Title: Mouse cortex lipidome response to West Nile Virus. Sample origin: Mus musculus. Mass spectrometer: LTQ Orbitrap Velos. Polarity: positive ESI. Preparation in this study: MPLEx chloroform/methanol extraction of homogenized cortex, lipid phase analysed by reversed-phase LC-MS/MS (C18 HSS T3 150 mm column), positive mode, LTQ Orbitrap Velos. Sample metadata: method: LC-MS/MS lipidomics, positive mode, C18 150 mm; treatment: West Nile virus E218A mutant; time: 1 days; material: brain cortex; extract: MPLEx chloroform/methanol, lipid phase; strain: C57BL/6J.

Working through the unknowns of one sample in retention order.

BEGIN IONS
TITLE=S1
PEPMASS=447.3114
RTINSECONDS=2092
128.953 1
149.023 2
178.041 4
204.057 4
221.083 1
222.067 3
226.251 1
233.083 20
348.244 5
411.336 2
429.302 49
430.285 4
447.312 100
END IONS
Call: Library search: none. Ranked ion formulas (unconfirmed): C27H44ClN2O+ 0.52. The first would be C27H43ClN2O as [M+H]+. If C27H44ClN2O+: assigned ions: 430.285 C27H41ClNO+, 429.302 C27H42ClN2+, 411.336 C27H43N2O+, 348.244 C22H35ClN+, 233.083 C13H14ClN2+, 222.067 C12H13ClNO+, 204.057 C12H11ClN+, 178.041 C10H9ClN+. Losses from the precursor: H2O to 429.302.

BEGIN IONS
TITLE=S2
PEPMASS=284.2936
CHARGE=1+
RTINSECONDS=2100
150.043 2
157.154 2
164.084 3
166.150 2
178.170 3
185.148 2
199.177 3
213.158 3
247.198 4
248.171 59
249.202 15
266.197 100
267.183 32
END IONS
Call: Best ion formula, uncertain: C18H38NO+. Much of the strong signal is not assigned to this ion.

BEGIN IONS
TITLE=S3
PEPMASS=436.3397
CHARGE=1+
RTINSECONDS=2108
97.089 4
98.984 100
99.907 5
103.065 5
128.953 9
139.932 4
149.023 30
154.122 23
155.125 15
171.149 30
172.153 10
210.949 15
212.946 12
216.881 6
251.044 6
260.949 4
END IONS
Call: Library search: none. No confident formula. Small ions: 171.149 C9H19N2O+, 154.122 C9H16NO+.

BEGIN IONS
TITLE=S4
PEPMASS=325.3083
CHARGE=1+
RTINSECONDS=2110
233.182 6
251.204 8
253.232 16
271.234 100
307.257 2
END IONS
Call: The ion is C21H41O2+. A better scan would help confirm this. Much of the strong signal is not assigned to this ion.

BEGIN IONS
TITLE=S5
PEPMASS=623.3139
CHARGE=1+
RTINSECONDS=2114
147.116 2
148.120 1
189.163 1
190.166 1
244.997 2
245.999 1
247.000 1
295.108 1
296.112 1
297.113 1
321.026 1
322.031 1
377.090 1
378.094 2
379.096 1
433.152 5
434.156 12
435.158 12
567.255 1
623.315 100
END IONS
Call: Best ion formula, uncertain: C33H51O7P2+. What was isolated is the M+2 isotope of that ion.

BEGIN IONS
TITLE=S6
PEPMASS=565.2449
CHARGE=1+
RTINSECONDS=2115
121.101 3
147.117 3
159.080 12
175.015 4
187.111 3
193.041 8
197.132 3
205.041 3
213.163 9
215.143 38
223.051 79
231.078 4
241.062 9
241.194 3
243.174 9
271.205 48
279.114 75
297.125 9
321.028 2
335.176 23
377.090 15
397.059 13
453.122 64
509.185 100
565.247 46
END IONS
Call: Best ion formula, uncertain: C29H43O7P2+.
Annotated peaks: 159.080: C11H11O+; 175.015: C6H8O4P+; 213.163: C16H21+; 215.143: C15H19O+; 223.051: C11H12O3P+; 241.062: C11H14O4P+; 243.174: C17H23O+; 271.205: C19H27O+; 279.114: C15H20O3P+; 297.125: C15H22O4P+; 335.176: C19H28O3P+; 377.090: C15H23O7P2+; 397.059: C17H19O7P2+; 453.122: C21H27O7P2+; 509.185: C25H35O7P2+ (C4H8 lost); 565.247: precursor

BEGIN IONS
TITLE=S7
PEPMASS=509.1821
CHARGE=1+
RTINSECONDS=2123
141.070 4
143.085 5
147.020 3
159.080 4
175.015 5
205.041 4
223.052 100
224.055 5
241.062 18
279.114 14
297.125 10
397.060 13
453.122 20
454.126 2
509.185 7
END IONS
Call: Reads as metal adduct ion.

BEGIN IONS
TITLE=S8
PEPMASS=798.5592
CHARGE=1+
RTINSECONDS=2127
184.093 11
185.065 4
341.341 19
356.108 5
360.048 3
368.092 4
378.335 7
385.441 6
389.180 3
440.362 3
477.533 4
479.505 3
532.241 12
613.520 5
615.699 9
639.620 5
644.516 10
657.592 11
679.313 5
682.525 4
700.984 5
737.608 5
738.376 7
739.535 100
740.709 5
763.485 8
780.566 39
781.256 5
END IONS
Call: Best ion formula, uncertain: C44H81NO9P+. A better scan would help confirm this. Much of the strong signal is not assigned to this ion.
